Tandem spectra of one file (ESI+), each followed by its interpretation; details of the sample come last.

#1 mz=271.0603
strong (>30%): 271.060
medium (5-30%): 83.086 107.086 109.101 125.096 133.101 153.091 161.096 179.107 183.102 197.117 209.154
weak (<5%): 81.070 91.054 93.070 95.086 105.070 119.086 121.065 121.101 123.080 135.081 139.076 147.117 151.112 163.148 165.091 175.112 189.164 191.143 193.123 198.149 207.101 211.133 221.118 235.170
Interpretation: Low-mass fragments fit 91.054 C7H7+. tR 7.2 min.

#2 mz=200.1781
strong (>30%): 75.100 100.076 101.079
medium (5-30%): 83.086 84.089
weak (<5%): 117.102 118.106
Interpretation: Unknown. tR 7.4 min.

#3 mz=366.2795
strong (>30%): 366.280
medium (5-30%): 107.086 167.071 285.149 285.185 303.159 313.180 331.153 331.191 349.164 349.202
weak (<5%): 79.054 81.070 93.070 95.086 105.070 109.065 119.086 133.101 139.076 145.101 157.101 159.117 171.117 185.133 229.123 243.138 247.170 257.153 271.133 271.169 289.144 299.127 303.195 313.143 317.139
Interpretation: Low-mass fragments fit 171.117 C13H15+, 159.117 C12H15+, 157.101 C12H13+, 145.101 C11H13+, 139.076 C8H11O2+, 119.086 C9H11+, 109.065 C7H9O+, 107.086 C8H11+, 105.070 C8H9+, 95.086 C7H11+, 93.070 C7H9+, 81.070 C6H9+, 79.054 C6H7+. tR 7.9 min.

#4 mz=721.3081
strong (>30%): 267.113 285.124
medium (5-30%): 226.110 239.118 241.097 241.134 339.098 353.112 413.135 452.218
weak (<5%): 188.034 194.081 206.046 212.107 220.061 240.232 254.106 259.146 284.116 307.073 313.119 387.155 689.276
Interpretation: Ranked ion formulas (unconfirmed): C38H49N4O6S2+ (97% of fragment height). tR 8.2 min.

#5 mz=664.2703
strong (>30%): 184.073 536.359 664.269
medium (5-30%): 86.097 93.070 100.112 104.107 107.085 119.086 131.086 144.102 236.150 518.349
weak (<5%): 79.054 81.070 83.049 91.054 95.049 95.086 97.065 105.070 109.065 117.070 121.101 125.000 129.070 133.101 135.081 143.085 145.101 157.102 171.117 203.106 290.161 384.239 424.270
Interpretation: Low-mass fragments fit 144.102 C7H14NO2+, 131.086 C10H11+, 119.086 C9H11+, 107.085 C8H11+, 104.107 C5H14NO+, 100.112 C6H14N+, 93.070 C7H9+, 86.097 C5H12N+. tR 9.0 min.

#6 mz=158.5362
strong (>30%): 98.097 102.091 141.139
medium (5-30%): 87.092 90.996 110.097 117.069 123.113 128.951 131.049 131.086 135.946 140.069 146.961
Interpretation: Unknown. tR 9.1 min.

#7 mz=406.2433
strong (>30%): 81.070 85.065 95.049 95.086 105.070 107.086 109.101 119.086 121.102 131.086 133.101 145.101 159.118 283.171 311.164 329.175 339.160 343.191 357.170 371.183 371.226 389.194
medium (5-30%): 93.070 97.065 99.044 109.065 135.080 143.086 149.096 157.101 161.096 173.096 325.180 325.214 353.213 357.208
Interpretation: Ion C19H36NO8+, likely [M+NH4]+ of C19H32O8; structure open. A better scan would help confirm this. Confidence 0.92. tR 9.1 min.
Fragment ions: 81.070: C6H9+ | 85.065: C5H9O+ | 93.070: C7H9+ | 95.049: C6H7O+ | 95.086: C7H11+ | 97.065: C6H9O+ | 99.044: C5H7O2+ | 105.070: C8H9+ | 107.086: C8H11+ | 109.065: C7H9O+ | 109.101: C8H13+ | 119.086: C9H11+ | 121.102: C9H13+ | 131.086: C10H11+ | 135.080: C9H11O+ | 143.086: C11H11+ | 145.101: C11H13+ | 149.096: C10H13O+ | 157.101: C12H13+ | 159.118: C12H15+ | 161.096: C11H13O+ | 173.096: C12H13O+

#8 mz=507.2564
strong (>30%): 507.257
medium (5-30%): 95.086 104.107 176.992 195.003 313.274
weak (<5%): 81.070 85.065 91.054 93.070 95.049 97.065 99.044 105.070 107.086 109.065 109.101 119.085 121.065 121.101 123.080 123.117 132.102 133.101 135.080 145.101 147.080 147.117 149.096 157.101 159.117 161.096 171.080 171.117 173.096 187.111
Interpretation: Ion formula C25H40NaO9+; adduct and structure open. This ion alone may not settle the call. Confidence 0.94. tR 9.2 min.
Fragment ions: 81.070: C6H9+ | 85.065: C5H9O+ | 91.054: C7H7+ | 93.070: C7H9+ | 95.049: C6H7O+ | 95.086: C7H11+ | 97.065: C6H9O+ | 99.044: C5H7O2+ | 105.070: C8H9+ | 107.086: C8H11+ | 109.065: C7H9O+ | 109.101: C8H13+ | 119.085: C9H11+ | 121.065: C8H9O+ | 121.101: C9H13+ | 123.080: C8H11O+ | 123.117: C9H15+ | 135.080: C9H11O+ | 145.101: C11H13+ | 147.080: C10H11O+ | 147.117: C11H15+ | 149.096: C10H13O+ | 157.101: C12H13+ | 159.117: C12H15+ | 161.096: C11H13O+ | 171.080: C12H11O+ | 171.117: C13H15+ | 173.096: C12H13O+ | 187.111: C13H15O+ | 313.274: C19H37O3+ | 507.257: precursor

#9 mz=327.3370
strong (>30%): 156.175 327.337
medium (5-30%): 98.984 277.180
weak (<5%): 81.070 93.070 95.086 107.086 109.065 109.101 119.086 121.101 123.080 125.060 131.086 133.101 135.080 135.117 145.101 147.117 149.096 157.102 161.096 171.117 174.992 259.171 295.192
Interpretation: Ion formula probably C20H43N2O+. A better scan would help confirm this. Confidence 0.71. tR 9.3 min.
Fragment ions: 95.086: C7H11+ | 156.175: C10H22N+ | 327.337: precursor

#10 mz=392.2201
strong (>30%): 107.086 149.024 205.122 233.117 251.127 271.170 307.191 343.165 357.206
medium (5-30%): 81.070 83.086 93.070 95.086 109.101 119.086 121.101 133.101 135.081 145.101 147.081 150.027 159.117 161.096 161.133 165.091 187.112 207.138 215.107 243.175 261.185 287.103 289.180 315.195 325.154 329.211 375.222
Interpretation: Ion formula C19H35ClNO5+; adduct and structure open. Confidence 0.91. tR 9.8 min.
Fragment ions: 81.070: C6H9+ | 83.086: C6H11+ | 93.070: C7H9+ | 95.086: C7H11+ | 107.086: C8H11+ | 109.101: C8H13+ | 119.086: C9H11+ | 121.101: C9H13+ | 135.081: C9H11O+ | 145.101: C11H13+ | 147.081: C10H11O+ | 149.024: C8H5O3+ | 159.117: C12H15+ | 161.096: C11H13O+ | 161.133: C12H17+ | 165.091: C10H13O2+ | 187.112: C13H15O+ | 205.122: C13H17O2+ | 207.138: C13H19O2+ | 215.107: C14H15O2+ | 243.175: C17H23O+ | 261.185: C17H25O2+ | 357.206: C19H32ClNO3+•

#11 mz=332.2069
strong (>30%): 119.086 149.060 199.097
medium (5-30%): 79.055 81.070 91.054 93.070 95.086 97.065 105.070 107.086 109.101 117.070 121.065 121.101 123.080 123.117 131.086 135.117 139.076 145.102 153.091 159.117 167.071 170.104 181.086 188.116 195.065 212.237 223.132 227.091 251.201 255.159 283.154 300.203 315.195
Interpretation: Ion formula probably C16H30NO6+. Confidence 0.78. tR 10.0 min.
Fragment ions: 79.055: C6H7+ | 81.070: C6H9+ | 91.054: C7H7+ | 93.070: C7H9+ | 95.086: C7H11+ | 97.065: C6H9O+ | 105.070: C8H9+ | 107.086: C8H11+ | 109.101: C8H13+ | 117.070: C9H9+ | 119.086: C9H11+ | 121.065: C8H9O+ | 121.101: C9H13+ | 123.080: C8H11O+ | 123.117: C9H15+ | 131.086: C10H11+ | 135.117: C10H15+ | 139.076: C8H11O2+ | 145.102: C11H13+ | 149.060: C9H9O2+ | 153.091: C9H13O2+ | 159.117: C12H15+ | 167.071: C9H11O3+ | 181.086: C10H13O3+ | 199.097: C10H15O4+ | 255.159: C14H23O4+ | 283.154: C15H23O5+

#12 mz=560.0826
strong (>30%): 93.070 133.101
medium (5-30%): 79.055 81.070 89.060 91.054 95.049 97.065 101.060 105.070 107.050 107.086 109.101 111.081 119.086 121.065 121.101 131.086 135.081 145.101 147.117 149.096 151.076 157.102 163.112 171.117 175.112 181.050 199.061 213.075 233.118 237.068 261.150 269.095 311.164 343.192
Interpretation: Low-mass fragments fit 171.117 C13H15+, 163.112 C11H15O+, 157.102 C12H13+, 151.076 C9H11O2+, 149.096 C10H13O+, 147.117 C11H15+, 145.101 C11H13+, 135.081 C9H11O+, 131.086 C10H11+, 121.101 C9H13+, 121.065 C8H9O+, 119.086 C9H11+, 111.081 C7H11O+, 109.101 C8H13+, 107.086 C8H11+, 107.050 C7H7O+, 105.070 C8H9+, 101.060 C5H9O2+, 97.065 C6H9O+, 95.049 C6H7O+, 93.070 C7H9+, 91.054 C7H7+, 89.060 C4H9O2+, 81.070 C6H9+, 79.055 C6H7+. Often a marker: 91.054 (benzyl or tropylium); isomers are possible. tR 10.8 min.

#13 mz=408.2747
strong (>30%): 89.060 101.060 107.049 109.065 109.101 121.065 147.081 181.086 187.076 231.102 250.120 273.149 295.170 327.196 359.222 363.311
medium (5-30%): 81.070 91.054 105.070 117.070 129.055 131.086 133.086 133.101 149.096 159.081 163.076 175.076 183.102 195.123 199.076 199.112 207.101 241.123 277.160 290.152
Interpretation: Ion C23H38NO5+, likely [M+NH4]+ of C23H34O5; structure open. Confidence 0.84. tR 10.8 min.
Fragment ions: 81.070: C6H9+ | 91.054: C7H7+ | 101.060: C5H9O2+ | 105.070: C8H9+ | 107.049: C7H7O+ | 109.065: C7H9O+ | 109.101: C8H13+ | 117.070: C9H9+ | 121.065: C8H9O+ | 129.055: C6H9O3+ | 131.086: C10H11+ | 147.081: C10H11O+ | 149.096: C10H13O+ | 159.081: C11H11O+ | 163.076: C10H11O2+ | 175.076: C11H11O2+ | 181.086: C10H13O3+ | 183.102: C10H15O3+ | 187.076: C12H11O2+ | 195.123: C8H19O5+ | 199.076: C13H11O2+ | 199.112: C14H15O+ | 207.101: C12H15O3+ | 250.120: C14H18O4+• | 290.152: C17H22O4+• | 295.170: C20H23O2+ | 327.196: C21H27O3+ | 359.222: C22H31O4+

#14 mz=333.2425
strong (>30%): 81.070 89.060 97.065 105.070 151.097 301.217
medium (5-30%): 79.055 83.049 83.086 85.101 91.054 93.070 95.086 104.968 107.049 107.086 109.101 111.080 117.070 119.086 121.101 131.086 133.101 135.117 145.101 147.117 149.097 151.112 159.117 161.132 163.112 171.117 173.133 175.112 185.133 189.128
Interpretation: Tentatively the lipid FA 20:5;O methyl ester (C21H32O3, [M+H]+). Confidence 0.76. tR 10.8 min.
Fragment ions: 79.055: C6H7+ | 81.070: C6H9+ | 83.049: C5H7O+ | 83.086: C6H11+ | 85.101: C6H13+ | 91.054: C7H7+ | 93.070: C7H9+ | 95.086: C7H11+ | 97.065: C6H9O+ | 105.070: C8H9+ | 107.049: C7H7O+ | 107.086: C8H11+ | 109.101: C8H13+ | 111.080: C7H11O+ | 117.070: C9H9+ | 119.086: C9H11+ | 121.101: C9H13+ | 131.086: C10H11+ | 135.117: C10H15+ | 145.101: C11H13+ | 147.117: C11H15+ | 149.097: C10H13O+ | 151.112: C10H15O+ | 159.117: C12H15+ | 161.132: C12H17+ | 163.112: C11H15O+ | 171.117: C13H15+ | 173.133: C13H17+ | 175.112: C12H15O+ | 185.133: C14H17+ | 189.128: C13H17O+ | 301.217: C20H29O2+

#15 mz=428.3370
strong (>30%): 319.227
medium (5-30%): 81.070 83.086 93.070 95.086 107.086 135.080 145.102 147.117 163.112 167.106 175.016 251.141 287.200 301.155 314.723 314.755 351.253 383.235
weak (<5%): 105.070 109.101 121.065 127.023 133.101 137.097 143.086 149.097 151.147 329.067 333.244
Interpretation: Low-mass fragments fit 163.112 C11H15O+, 147.117 C11H15+, 135.080 C9H11O+, 107.086 C8H11+, 95.086 C7H11+, 93.070 C7H9+, 83.086 C6H11+, 81.070 C6H9+. Ranked ion formulas (unconfirmed): C24H46NO5+ (48% of fragment height). tR 11.0 min.

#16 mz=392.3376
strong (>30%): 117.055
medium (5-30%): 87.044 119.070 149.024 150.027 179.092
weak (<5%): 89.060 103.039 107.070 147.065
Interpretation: Ion C21H46NO5+, likely [M+NH4]+ of C21H42O5; structure open. Confidence 0.86. tR 11.4 min.
Fragment ions: 87.044: C4H7O2+ | 117.055: C5H9O3+ | 119.070: C5H11O3+ | 179.092: C7H15O5+
Structure candidates for C21H42O5 [M+NH4]+, most likely first: CCCCCCCCCCCCCCOCCOCCOCC(=O)OC (in silico): 0.17 | other: 0.83

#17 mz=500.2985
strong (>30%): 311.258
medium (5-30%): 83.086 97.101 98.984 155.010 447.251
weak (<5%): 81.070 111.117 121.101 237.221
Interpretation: Ion C22H47NO9P+, likely [M+NH4]+ of C22H43O9P; structure open. Likely class: Glycerophospholipids. Confidence 0.88. tR 13.0 min.
Fragment ions: 83.086: C6H11+ | 97.101: C7H13+ | 98.984: H4O4P+ | 155.010: C3H8O5P+ | 311.258: C19H35O3+ | 447.251: C22H40O7P+

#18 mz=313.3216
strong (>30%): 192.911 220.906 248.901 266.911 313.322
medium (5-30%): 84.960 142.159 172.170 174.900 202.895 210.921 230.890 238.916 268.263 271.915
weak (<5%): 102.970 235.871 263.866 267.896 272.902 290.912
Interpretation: Ion C19H41N2O+, likely [M+H]+ of C19H40N2O; structure open. Some main peaks are unassigned, so the spectrum may be mixed. tR 13.0 min.

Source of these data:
Source given for the study: Ocean Environmental Samples
Mass spectrometer: Q Exactive
This injection: method: Q Exactive
Title: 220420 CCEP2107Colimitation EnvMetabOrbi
